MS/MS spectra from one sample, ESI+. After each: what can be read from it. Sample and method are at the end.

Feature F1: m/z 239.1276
30-100%: 83.0500 [C5H7O+] | 5-30%: 125.0603 [C7H9O2+], 149.0600 [C9H9O2+], 239.1278 [C13H19O4+ (precursor)], 84.0533, 113.0238 [C5H5O3+], 193.0865 [C11H13O3+] | 0-5%: 165.0913 [C10H13O2+], 109.0653 [C7H9O+], 141.0550 [C7H9O3+], 105.0342 [C7H5O+], 55.0554, 89.0607, 135.1172
Ion C13H19O4+, likely [M+H]+ of C13H18O4; structure open. Confidence 0.86. It comes off at 9.7 min.

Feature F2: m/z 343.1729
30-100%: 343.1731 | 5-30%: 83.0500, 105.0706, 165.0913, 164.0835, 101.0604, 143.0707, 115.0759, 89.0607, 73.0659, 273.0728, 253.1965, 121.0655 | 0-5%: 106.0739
Fragments with one fitting formula: 121.0655 C8H9O+, 115.0759 C6H11O2+, 105.0706 C8H9+, 101.0604 C5H9O2+, 89.0607 C4H9O2+, 83.0500 C5H7O+. Possible markers: 89.0607 (polyethylene glycol unit). It comes off at 9.7 min.

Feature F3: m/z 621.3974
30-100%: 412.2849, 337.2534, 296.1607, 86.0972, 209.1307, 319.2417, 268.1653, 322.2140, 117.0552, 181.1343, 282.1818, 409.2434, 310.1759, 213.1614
Fragments with one fitting formula: 117.0552 C5H9O3+, 86.0972 C5H12N+. Possible markers: 86.0972 (leucine or isoleucine immonium). It comes off at 9.7 min.

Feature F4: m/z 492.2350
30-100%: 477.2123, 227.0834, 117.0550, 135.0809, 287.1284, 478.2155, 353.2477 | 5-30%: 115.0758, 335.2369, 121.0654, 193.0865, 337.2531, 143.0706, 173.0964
Ranked ion formulas (unconfirmed): C22H39NO9P+, score 0.21. Fragments with one fitting formula: 135.0809 C9H11O+, 121.0654 C8H9O+, 117.0550 C5H9O3+, 115.0758 C6H11O2+. It comes off at 9.8 min.

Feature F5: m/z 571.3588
30-100%: 412.2847 [C26H38NO3+], 337.2526, 413.2881 | 5-30%: 319.2425, 338.2564, 429.3004 [C27H41O4+], 355.2627, 227.1432 [C16H19O+], 320.2455, 227.0835, 499.3069, 76.0404 [C2H6NO2+], 209.1338 [C16H17+], 430.3003
Ion formula probably C29H51N2O9+. Confidence 0.75. It comes off at 9.8 min.

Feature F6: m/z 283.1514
30-100%: 283.1517 [C13H24NaO5+ (precursor)], 115.0395 [C5H7O3+], 101.0604 [C5H9O2+] | 5-30%: 71.0866 [C5H11+], 105.0705 [C8H9+], 73.0658 [C4H9O+], 87.0449 [C4H7O2+], 129.0552 [C6H9O3+], 69.0709 [C5H9+], 193.0865, 127.0761 [C7H11O2+], 81.0708 [C6H9+], 155.0704 [C8H11O3+], 95.0862 [C7H11+]
Ion formula probably C13H24NaO5+. Confidence 0.56. It comes off at 9.8 min.

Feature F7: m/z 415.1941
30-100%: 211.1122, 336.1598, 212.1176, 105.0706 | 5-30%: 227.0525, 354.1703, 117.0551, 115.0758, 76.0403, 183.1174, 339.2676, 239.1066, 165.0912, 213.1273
Ion C23H28NO6+, likely [M+H]+ of C23H27NO6; structure open. What was isolated is the M+1 isotope of that ion. Confidence 0.83. It comes off at 9.8 min.

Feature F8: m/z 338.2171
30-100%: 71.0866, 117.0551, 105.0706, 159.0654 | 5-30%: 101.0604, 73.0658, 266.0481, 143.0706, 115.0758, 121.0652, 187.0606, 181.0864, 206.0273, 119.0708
Fragments with one fitting formula: 121.0652 C8H9O+, 119.0708 C5H11O3+, 117.0551 C5H9O3+, 115.0758 C6H11O2+, 105.0706 C8H9+, 101.0604 C5H9O2+. It comes off at 9.8 min.

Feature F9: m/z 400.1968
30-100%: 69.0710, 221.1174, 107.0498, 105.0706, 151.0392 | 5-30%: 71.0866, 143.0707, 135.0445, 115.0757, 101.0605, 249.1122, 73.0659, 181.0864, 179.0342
Fragments with one fitting formula: 115.0757 C6H11O2+, 107.0498 C7H7O+, 105.0706 C8H9+, 101.0605 C5H9O2+. It comes off at 9.9 min.

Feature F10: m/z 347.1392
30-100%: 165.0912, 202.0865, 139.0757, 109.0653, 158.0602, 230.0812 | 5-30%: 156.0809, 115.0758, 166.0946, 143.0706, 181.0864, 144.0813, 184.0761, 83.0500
Ranked ion formulas (unconfirmed): C21H19N2O3+, score 0.80. If right, neutral C21H18N2O3, [M+H]+. Under C21H19N2O3+: fragment formulas: 230.0812 C13H12NO3+, 202.0865 C12H12NO2+, 184.0761 C12H10NO+, 181.0864 C10H13O3+, 165.0912 C10H13O2+, 158.0602 C10H8NO+, 156.0809 C11H10N+, 144.0813 C10H10N+, 139.0757 C8H11O2+, 115.0758 C6H11O2+, 109.0653 C7H9O+, 83.0500 C5H7O+. It comes off at 9.9 min.

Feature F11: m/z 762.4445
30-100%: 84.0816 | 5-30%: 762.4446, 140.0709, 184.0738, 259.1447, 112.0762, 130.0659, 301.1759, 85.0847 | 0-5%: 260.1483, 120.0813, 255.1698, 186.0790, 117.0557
Fragments with one fitting formula: 140.0709 C7H10NO2+, 130.0659 C9H8N+, 112.0762 C6H10NO+, 84.0816 C5H10N+. Possible markers: 84.0816 (lysine or pipecolate immonium). It comes off at 9.9 min.

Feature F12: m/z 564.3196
30-100%: 337.2528 [C24H33O+], 412.2849 [C26H38NO3+], 319.2422 [C24H31+], 115.0758 [C6H11O2+], 196.0610 [C9H10NO4+], 227.1432 [C16H19O+] | 5-30%: 209.1329 [C16H17+], 338.2561, 104.0714, 76.0403, 117.0550 [C5H9O3+], 159.1170 [C12H15+], 158.0813 [C7H12NO3+], 213.1639 [C16H21+]
Ion formula probably C27H50NO9S+. Confidence 0.54. It comes off at 9.9 min.

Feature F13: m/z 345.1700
30-100%: 165.0912 [C10H13O2+], 139.0758 [C8H11O2+], 109.0653 [C7H9O+] | 5-30%: 181.0862 [C10H13O3+], 109.0289 [C6H5O2+], 202.0866, 343.1735, 73.0658 [C4H9O+], 166.0946, 83.0500 [C5H7O+], 230.0811, 158.0602, 115.0758 [C6H11O2+], 143.0705
Ion C20H25O5+, likely [M+H]+ of C20H24O5; structure open. Confidence 0.82. It comes off at 9.9 min.

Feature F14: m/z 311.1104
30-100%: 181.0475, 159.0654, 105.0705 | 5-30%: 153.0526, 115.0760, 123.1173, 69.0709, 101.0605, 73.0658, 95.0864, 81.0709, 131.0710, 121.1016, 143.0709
Fragments with one fitting formula: 131.0710 C6H11O3+, 123.1173 C9H15+, 121.1016 C9H13+, 115.0760 C6H11O2+, 105.0705 C8H9+, 101.0605 C5H9O2+, 95.0864 C7H11+, 81.0709 C6H9+. It comes off at 9.9 min.

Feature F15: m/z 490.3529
30-100%: 337.2527, 118.0867 [C5H12NO2+], 414.3003 [C26H40NO3+], 319.2426, 339.2684 [C24H35O+], 117.0551 [C5H9O3+], 76.0403 [C2H6NO2+], 454.3319 [C29H44NO3+], 105.0705 [C8H9+], 338.2562 | 5-30%: 321.2574, 209.1331 [C16H17+], 227.1432 [C16H19O+], 213.1643 [C16H21+]
Ion formula C29H48NO5+; adduct and structure open. Likely class: Steroids and steroid derivatives. Confidence 0.95. It comes off at 10.0 min.

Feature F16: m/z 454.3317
30-100%: 175.1233, 341.2479 [C23H33O2+] | 5-30%: 185.1329 [C14H17+], 95.0864 [C7H11+], 81.0708 [C6H9+], 118.0868 [C5H12NO2+], 342.2513, 105.0706 [C8H9+], 67.0552 [C5H7+], 337.2528 [C24H33O+], 153.0547 [C8H9O3+], 115.0758 [C6H11O2+], 176.1269, 117.0551 [C5H9O3+]
Ion formula probably C29H44NO3+. Another ion of the same compound would help confirm this. Confidence 0.74. It comes off at 10.1 min.

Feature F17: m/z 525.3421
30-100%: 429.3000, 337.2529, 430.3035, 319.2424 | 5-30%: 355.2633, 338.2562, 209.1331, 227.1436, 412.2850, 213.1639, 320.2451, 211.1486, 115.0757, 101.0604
Ion C29H49O8+, likely [M+H]+ of C29H48O8; structure open. Some main peaks are unassigned, so the spectrum may be mixed. It comes off at 10.1 min.

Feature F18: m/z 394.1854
30-100%: 376.2595, 143.0706, 149.0236 [C8H5O3+], 71.0866 [C5H11+], 129.0551 [C6H9O3+], 105.0706 [C8H9+], 135.0809 [C9H11O+] | 5-30%: 377.2626, 115.0757 [C6H11O2+], 150.0270, 165.0548 [C9H9O3+], 107.0498 [C7H7O+], 111.0446 [C6H7O2+], 163.0755 [C10H11O2+]
Ion formula probably C20H28NO7+. Confidence 0.72. It comes off at 10.3 min.

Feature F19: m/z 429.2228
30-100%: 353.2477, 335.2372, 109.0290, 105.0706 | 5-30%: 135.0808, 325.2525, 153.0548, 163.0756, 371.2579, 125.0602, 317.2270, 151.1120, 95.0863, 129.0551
Ion formula probably C20H33N2O8+. Another ion of the same compound would help confirm this. Some main peaks are unassigned, so the spectrum may be mixed. It comes off at 10.3 min.

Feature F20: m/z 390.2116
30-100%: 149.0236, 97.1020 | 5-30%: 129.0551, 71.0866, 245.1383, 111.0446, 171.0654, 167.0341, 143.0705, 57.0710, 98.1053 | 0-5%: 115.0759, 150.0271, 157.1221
Fragments with one fitting formula: 129.0551 C6H9O3+, 111.0446 C6H7O2+, 97.1020 C7H13+. It comes off at 10.3 min.

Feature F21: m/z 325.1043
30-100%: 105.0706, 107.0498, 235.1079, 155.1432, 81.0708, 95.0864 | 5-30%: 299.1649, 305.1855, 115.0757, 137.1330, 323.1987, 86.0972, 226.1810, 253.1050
Fragments with one fitting formula: 137.1330 C10H17+, 115.0757 C6H11O2+, 107.0498 C7H7O+, 105.0706 C8H9+, 95.0864 C7H11+, 86.0972 C5H12N+, 81.0708 C6H9+. Possible markers: 86.0972 (leucine or isoleucine immonium). It comes off at 10.3 min.

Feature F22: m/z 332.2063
30-100%: 143.0707, 115.0758 [C6H11O2+], 157.0862 [C8H13O3+], 105.0706 [C8H9+], 69.0709 [C5H9+], 185.0813 [C9H13O4+] | 5-30%: 73.0658 [C4H9O+], 101.0605 [C5H9O2+], 97.1020 [C7H13+], 85.0293 [C4H5O2+], 129.0552 [C6H9O3+], 129.0916 [C7H13O2+], 83.0864 [C6H11+], 55.0554
Ion formula probably C16H30NO6+. Confidence 0.52. It comes off at 10.3 min.

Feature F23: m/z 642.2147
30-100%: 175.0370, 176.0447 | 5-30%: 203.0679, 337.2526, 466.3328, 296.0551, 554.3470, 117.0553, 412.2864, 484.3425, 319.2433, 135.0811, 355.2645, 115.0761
Ranked ion formulas (unconfirmed): C30H37NNaO13+, score 0.11. Fragments with one fitting formula: 135.0811 C9H11O+, 117.0553 C5H9O3+, 115.0761 C6H11O2+. It comes off at 10.3 min.

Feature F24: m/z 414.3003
30-100%: 105.0706 [C8H9+], 213.1279 [C15H17O+], 241.1225 [C16H17O2+], 100.1128 [C6H14N+], 115.0758 [C6H11O2+], 185.1330 [C14H17+], 76.0404 [C2H6NO2+], 339.2681 [C24H35O+], 117.0551 [C5H9O3+], 298.1919, 101.0604 [C5H9O2+], 414.3008 [C26H40NO3+ (precursor)], 143.0707, 81.0709 [C6H9+]
[M+H-2H2O]+ of C26H43NO5; a weak lead is Glycoursodeoxycholic acid, CC(CCC(=O)NCC(=O)O)C1CCC2C3C(O)CC4CC(O)CCC4(C)C3CCC12C or something close to it. Confidence 0.60. It comes off at 10.4 min.

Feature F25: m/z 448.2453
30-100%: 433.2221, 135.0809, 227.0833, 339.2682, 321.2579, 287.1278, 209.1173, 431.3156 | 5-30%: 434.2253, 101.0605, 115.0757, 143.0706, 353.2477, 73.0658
Ranked ion formulas (unconfirmed): C21H39NO7P+, score 0.20. Fragments with one fitting formula: 135.0809 C9H11O+, 115.0757 C6H11O2+, 101.0605 C5H9O2+. It comes off at 10.5 min.

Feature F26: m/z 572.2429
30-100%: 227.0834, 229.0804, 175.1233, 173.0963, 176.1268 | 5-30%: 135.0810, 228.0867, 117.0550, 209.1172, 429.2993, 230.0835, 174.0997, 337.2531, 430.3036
Fragments with one fitting formula: 135.0810 C9H11O+, 117.0550 C5H9O3+. It comes off at 10.5 min.

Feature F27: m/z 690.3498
30-100%: 84.0816 [C5H10N+], 320.1398 [C19H18N3O2+] | 5-30%: 348.1348 [C20H18N3O3+], 174.0554 [C10H8NO2+], 283.2015 [C15H27N2O3+], 172.1331 [C9H18NO2+], 146.0604 [C9H8NO+], 120.0814 [C8H10N+], 303.1111, 140.0710 [C7H10NO2+], 321.1421, 321.1807 [C17H25N2O4+], 259.1437, 355.2623
Ion formula probably C37H48N5O8+. Confidence 0.54. It comes off at 10.5 min.

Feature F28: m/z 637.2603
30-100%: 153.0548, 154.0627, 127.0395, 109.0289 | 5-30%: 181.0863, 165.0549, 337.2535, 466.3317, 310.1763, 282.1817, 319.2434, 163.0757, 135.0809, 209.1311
Fragments with one fitting formula: 135.0809 C9H11O+, 127.0395 C6H7O3+, 109.0289 C6H5O2+. It comes off at 10.6 min.

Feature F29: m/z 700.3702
30-100%: 84.0817 [C5H10N+], 134.0969 [C9H12N+] | 5-30%: 170.0599 [C11H8NO+], 524.3356, 614.3317, 140.0711 [C7H10NO2+], 158.0838 [C10H10N2+•], 259.1451 [C15H19N2O2+], 317.1289 [C20H17N2O2+], 127.0758 [C7H11O2+], 384.2270, 160.0757 [C10H10NO+], 525.3376, 612.3485
Ion C39H50N5O7+, likely [M+H]+ of C39H49N5O7; structure open. Likely class: Carboxylic acids and derivatives. Confidence 0.87. It comes off at 10.6 min.

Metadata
Organism: Fusarium fujikuroi
MS platform: Q Exactive
Material: culture extract
Medium: high-nitrogen ICI medium (60 mM NH4NO3)
Treatment: unconditioned medium control
Data set: Fusarium
Tags: Co-Culture 10% ICI 100% ICI
